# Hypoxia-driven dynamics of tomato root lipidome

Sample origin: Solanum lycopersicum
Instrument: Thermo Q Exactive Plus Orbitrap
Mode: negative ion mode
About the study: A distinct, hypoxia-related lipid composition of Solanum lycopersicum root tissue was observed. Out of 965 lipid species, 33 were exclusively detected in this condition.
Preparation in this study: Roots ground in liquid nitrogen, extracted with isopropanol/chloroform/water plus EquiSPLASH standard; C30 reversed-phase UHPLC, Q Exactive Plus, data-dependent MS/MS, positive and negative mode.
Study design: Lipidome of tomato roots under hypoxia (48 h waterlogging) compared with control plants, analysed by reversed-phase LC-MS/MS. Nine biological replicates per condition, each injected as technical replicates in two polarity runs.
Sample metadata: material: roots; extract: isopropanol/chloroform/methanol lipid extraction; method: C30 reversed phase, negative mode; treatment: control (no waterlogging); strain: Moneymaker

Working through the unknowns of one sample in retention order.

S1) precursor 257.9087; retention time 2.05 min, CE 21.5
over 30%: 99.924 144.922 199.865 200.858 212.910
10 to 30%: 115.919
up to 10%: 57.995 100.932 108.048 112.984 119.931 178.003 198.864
Reads as inorganic or metal-containing ion. Confidence 0.80.

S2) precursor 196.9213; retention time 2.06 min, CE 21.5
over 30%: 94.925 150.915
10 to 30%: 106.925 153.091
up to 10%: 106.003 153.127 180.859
Reads as inorganic or metal-containing ion. A better scan would help confirm this. Confidence 0.78.

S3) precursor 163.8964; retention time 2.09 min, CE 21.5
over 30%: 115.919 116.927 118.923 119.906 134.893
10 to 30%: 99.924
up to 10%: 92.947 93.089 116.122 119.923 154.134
Reads as inorganic or metal-containing ion. Confidence 0.80.

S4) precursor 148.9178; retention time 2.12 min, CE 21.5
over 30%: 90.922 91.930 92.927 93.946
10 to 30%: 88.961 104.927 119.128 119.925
Reads as inorganic or metal-containing ion. Confidence 0.80.

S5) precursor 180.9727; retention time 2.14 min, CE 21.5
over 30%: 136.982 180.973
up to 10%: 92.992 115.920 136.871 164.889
Reads as inorganic or metal-containing ion. Confidence 0.80.

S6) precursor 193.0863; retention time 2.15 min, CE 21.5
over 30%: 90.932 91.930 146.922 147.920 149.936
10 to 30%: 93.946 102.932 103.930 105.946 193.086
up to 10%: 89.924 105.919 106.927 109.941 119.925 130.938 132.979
Reads as inorganic or metal-containing ion. Confidence 0.80. The spectrum may be mixed.

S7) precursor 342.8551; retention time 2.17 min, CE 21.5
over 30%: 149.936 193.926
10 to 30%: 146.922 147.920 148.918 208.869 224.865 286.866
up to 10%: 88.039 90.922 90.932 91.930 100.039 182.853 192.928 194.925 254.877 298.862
Reads as inorganic or metal-containing ion. Confidence 0.80.

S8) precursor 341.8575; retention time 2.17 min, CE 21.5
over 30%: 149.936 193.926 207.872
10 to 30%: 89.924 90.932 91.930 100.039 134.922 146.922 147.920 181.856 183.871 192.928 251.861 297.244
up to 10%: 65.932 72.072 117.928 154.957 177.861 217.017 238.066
Reads as inorganic or metal-containing ion. Confidence 0.65.

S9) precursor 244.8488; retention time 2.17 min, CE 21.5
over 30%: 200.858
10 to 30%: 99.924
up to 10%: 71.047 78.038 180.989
Reads as inorganic or metal-containing ion. A better scan would help confirm this. Confidence 0.78.

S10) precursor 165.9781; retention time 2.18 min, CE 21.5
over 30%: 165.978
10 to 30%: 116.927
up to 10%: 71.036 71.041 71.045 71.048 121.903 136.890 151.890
Reads as inorganic or metal-containing ion. A better scan would help confirm this. Confidence 0.78.

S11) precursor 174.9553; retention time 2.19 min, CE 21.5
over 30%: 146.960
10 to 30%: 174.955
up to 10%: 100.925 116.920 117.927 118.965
Reads as inorganic or metal-containing ion. Confidence 0.80.

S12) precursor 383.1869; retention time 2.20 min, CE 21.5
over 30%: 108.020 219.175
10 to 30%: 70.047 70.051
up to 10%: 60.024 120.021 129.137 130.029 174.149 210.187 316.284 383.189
Best ion formula, uncertain: C23H27O5-.

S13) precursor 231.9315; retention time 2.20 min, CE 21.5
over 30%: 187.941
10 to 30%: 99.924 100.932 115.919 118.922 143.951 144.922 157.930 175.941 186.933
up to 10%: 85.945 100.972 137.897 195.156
Reads as inorganic or metal-containing ion. Confidence 0.80.

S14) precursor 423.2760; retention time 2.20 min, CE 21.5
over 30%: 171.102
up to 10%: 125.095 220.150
Best ion formula, uncertain: C24H39O6-. A better scan would help confirm this. Confidence 0.76.
Peak formulas, by exact mass: 171.102: C9H15O3-

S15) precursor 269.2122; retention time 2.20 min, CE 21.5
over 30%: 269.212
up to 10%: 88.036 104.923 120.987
Best ion formula, uncertain: C16H29O3-. A better scan would help confirm this.

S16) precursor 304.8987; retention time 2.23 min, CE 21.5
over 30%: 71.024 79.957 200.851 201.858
Reads as inorganic or metal-containing ion. Confidence 0.65. The spectrum may be mixed.

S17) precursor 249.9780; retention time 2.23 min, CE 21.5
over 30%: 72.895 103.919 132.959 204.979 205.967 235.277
Reads as inorganic or metal-containing ion. Confidence 0.65. The spectrum may be mixed.

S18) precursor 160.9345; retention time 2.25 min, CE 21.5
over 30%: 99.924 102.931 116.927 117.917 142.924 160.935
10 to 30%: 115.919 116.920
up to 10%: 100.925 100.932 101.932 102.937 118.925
Reads as inorganic or metal-containing ion. Confidence 0.80. The spectrum may be mixed.

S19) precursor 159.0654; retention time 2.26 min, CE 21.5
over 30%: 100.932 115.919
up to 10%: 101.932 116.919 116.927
Reads as inorganic or metal-containing ion. Confidence 0.80. The spectrum may be mixed.

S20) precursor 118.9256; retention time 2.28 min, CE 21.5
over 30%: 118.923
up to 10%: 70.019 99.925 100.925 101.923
Reads as inorganic or metal-containing ion. Confidence 0.80.

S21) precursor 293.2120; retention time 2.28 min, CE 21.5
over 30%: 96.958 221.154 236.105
Ion formula C18H29O3-; adduct and structure open. A better scan would help confirm this. The spectrum may be mixed.

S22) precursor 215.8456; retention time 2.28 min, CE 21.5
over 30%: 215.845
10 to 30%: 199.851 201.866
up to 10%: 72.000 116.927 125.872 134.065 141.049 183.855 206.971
Reads as inorganic or metal-containing ion. Confidence 0.80.
